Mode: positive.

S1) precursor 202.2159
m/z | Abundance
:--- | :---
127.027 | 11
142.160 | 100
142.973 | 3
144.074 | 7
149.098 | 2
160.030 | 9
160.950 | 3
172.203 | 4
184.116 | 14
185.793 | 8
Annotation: Ion C12H28NO+, likely [M+H]+ of C12H27NO; structure open. RT 4380 s.
Assigned peaks: 142.160: C9H20N+ loss of C3H8O

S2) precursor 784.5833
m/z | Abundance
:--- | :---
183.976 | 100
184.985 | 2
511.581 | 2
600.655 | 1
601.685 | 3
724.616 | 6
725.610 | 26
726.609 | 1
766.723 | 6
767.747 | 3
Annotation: Ion formula probably C44H83NO8P+. A better scan would help confirm this. RT 4478 s.

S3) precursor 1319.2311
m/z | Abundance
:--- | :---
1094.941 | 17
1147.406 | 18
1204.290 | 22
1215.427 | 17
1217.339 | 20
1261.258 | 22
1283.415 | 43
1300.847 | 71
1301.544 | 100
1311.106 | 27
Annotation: Ion formula C90H160NO4+; adduct and structure open. Another ion of the same compound would help confirm this. RT 4399 s.

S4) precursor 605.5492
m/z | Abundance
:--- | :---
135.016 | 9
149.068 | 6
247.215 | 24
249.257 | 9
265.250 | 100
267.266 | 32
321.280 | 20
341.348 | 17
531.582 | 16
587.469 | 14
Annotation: Ion formula probably C39H73O4+. RT 4359 s.

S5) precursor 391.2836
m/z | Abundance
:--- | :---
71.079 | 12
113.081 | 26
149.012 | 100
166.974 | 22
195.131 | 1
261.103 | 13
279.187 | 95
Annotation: Ion formula probably C24H39O4+. A better scan would help confirm this. Much of the strong signal is not assigned to this ion. RT 4432 s.

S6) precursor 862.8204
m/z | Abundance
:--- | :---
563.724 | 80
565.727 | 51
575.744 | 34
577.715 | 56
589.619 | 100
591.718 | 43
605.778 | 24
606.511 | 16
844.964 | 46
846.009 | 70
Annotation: Ion formula probably C55H108NO5+. A better scan would help confirm this. RT 4349 s.

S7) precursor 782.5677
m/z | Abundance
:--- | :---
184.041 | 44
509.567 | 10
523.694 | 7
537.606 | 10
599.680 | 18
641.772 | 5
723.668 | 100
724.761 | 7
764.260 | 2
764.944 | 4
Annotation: Ion formula C44H81NO8P+; adduct and structure open. Much of the strong signal is not assigned to this ion. RT 4419 s.

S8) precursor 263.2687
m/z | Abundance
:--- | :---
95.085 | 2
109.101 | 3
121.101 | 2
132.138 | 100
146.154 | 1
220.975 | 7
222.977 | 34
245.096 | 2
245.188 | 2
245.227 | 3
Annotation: Ion formula probably C14H35N2O2+. RT 4491 s.
Assigned peaks: 132.138: C7H18NO+

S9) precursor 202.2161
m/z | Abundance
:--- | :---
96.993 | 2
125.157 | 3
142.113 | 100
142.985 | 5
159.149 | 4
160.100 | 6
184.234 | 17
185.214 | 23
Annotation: Ion formula probably C12H28NO+. Much of the strong signal is not assigned to this ion. RT 4441 s.

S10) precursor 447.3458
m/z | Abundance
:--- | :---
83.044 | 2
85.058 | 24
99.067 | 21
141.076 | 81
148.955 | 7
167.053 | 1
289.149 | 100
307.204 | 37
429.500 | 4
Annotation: Ion formula probably C28H47O4+. A better scan would help confirm this. Much of the strong signal is not assigned to this ion. RT 4424 s.

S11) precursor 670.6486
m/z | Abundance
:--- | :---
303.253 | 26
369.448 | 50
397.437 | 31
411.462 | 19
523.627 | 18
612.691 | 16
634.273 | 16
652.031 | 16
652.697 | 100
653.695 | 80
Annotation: Ion formula probably C45H84NO2+. A better scan would help confirm this. Much of the strong signal is not assigned to this ion. RT 4460 s.

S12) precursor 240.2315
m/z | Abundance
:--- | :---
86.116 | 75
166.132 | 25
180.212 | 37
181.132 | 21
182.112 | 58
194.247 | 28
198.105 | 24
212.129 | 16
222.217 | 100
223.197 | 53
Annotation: Ion formula probably C15H30NO+. Much of the strong signal is not assigned to this ion. RT 4482 s.

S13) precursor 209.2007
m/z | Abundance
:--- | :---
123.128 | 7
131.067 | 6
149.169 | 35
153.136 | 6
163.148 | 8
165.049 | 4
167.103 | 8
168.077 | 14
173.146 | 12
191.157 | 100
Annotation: Ion formula C13H25N2+; adduct and structure open. A better scan would help confirm this. Much of the strong signal is not assigned to this ion. RT 4483 s.

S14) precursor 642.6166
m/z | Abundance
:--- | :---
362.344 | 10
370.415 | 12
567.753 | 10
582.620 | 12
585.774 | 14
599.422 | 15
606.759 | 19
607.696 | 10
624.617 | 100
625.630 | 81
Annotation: Ion formula probably C43H80NO2+. Much of the strong signal is not assigned to this ion. RT 4406 s.

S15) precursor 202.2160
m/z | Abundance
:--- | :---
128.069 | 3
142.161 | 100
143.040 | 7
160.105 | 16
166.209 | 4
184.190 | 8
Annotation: Ion formula C12H28NO+; adduct and structure open. Much of the strong signal is not assigned to this ion. RT 4504 s.

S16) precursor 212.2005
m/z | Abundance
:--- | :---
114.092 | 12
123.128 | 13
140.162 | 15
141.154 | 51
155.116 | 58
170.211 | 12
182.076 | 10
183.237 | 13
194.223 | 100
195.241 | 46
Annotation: Ion formula probably C13H26NO+. Much of the strong signal is not assigned to this ion. RT 4444 s.

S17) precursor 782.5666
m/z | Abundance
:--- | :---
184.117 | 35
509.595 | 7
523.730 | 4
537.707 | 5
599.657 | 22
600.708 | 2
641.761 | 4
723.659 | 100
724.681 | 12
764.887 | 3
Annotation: Ion formula probably C44H81NO8P+. Much of the strong signal is not assigned to this ion. RT 4481 s.

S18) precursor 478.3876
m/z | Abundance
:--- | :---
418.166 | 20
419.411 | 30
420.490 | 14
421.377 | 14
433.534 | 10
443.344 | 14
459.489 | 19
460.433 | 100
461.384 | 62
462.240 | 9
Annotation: Ion formula probably C29H52NO4+. Much of the strong signal is not assigned to this ion. RT 4507 s.

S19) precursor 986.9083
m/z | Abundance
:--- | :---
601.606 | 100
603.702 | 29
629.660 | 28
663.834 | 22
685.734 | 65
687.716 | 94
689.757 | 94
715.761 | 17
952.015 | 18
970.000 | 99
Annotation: Ion formula probably C63H120NO6+. RT 4404 s.

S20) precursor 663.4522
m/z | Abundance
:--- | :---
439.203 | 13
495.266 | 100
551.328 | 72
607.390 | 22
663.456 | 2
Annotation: Likely Tris(2,4-di-tert-butylphenyl)phosphate, CC(C)(C)c1ccc(OP(=O)(Oc2ccc(C(C)(C)C)cc2C(C)(C)C)Oc2ccc(C(C)(C)C)cc2C(C)(C)C)c(C(C)(C)C)c1 (C42H63O4P, [M+H]+). Likely class: Organic phosphoric acids and derivatives. RT 4504 s.
Assigned peaks: 663.456: C42H64O4P+ (precursor) | 607.390: C38H56O4P+ loss of C4H8 | 551.328: C34H48O4P+ | 495.266: C30H40O4P+ | 439.203: C26H32O4P+
Possible structures for C42H63O4P [M+H]+ (probability): Tris(2,4-di-tert-butylphenyl)phosphate, CC(C)(C)c1ccc(OP(=O)(Oc2ccc(C(C)(C)C)cc2C(C)(C)C)Oc2ccc(C(C)(C)C)cc2C(C)(C)C)c(C(C)(C)C)c1: 0.80 | tris(3,5-ditert-butylphenyl) phosphate, CC(C)(C)c1cc(OP(=O)(Oc2cc(C(C)(C)C)cc(C(C)(C)C)c2)Oc2cc(C(C)(C)C)cc(C(C)(C)C)c2)cc(C(C)(C)C)c1: 0.04 | not listed: 0.16

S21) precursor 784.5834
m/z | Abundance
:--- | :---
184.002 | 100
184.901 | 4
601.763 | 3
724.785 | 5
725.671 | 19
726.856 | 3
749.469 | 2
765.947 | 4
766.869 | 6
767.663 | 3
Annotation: Likely the lipid PC 36:3 (C44H82NO8P, [M+H]+). RT 4416 s.

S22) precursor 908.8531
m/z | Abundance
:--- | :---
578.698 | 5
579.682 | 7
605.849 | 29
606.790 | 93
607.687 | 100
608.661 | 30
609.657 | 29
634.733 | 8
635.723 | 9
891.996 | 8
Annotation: Ion formula probably C57H112NO6+. What was isolated is the M+2 isotope of that ion. RT 4355 s.

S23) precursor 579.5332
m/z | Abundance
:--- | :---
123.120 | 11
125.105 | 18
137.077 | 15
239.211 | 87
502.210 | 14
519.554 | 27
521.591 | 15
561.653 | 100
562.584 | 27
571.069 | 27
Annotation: Ion formula C37H71O4+; adduct and structure open. A better scan would help confirm this. RT 4376 s.

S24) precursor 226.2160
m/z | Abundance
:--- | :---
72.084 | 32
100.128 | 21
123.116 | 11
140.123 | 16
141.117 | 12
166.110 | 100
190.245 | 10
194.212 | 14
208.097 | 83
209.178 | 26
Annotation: Ion formula probably C14H28NO+. Much of the strong signal is not assigned to this ion. RT 4479 s.

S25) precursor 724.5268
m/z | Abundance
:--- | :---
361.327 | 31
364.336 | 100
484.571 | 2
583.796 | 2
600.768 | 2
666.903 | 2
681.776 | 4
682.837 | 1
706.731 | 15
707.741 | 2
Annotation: Ion formula C41H75NO7P+; adduct and structure open. A better scan would help confirm this. RT 4474 s.

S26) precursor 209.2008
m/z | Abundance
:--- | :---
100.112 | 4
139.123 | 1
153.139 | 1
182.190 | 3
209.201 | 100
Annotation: Ion C13H25N2+, likely [M+H]+ of C13H24N2; structure open. RT 4421 s.
Assigned peaks: 209.201: C13H25N2+ (precursor) | 182.190: C12H24N+ loss of HCN | 153.139: C9H17N2+ loss of C4H8 | 139.123: C8H15N2+ loss of C5H10 | 100.112: C6H14N+

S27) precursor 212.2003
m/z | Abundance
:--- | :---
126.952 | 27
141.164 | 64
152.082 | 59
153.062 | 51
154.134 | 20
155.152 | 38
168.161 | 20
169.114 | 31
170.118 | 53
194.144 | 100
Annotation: Ion formula probably C13H26NO+. Much of the strong signal is not assigned to this ion. RT 4382 s.

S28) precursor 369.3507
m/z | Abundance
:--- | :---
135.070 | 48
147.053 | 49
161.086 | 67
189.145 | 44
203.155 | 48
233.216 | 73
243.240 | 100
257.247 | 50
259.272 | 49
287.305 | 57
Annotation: Ion formula C27H45+; adduct and structure open. A better scan would help confirm this. Much of the strong signal is not assigned to this ion. RT 4435 s.

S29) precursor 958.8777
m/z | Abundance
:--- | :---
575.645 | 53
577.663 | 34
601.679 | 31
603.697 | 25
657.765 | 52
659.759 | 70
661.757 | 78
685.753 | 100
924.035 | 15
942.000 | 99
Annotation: Ion formula probably C61H116NO6+. RT 4364 s.

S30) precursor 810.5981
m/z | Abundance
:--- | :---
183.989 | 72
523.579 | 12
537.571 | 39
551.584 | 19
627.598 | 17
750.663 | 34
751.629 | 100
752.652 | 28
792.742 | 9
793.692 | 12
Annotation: Ion formula probably C46H85NO8P+. RT 4452 s.

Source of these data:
Source: Papio anubis
Instrument: LTQ Orbitrap Velos (Thermo Scientific)
Material: fetal cardiac tissue
Data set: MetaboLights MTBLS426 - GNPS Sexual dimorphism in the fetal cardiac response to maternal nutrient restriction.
Keywords: Papio anubis
